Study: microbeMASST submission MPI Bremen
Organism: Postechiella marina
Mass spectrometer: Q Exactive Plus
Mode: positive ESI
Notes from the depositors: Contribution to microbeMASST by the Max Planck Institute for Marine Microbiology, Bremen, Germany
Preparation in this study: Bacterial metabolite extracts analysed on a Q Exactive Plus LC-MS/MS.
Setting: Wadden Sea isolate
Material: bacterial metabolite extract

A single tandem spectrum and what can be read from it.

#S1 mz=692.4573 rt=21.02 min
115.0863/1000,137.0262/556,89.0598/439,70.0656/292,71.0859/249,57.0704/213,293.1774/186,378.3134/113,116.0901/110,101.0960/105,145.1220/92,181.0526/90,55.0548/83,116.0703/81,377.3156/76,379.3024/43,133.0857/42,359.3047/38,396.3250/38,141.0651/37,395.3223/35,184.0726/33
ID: Tentative composition C35H66NO12+. This spectrum alone may not be enough to confirm it.
Fragment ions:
  55.0548: C4H7+
  57.0704: C4H9+
  71.0859: C5H11+
  89.0598: C4H9O2+
  101.0960: C6H13O+
  133.0857: C6H13O3+
  145.1220: C8H17O2+
  293.1774: C20H23NO+•
  378.3134: C27H40N+
  379.3024: C20H43O6+
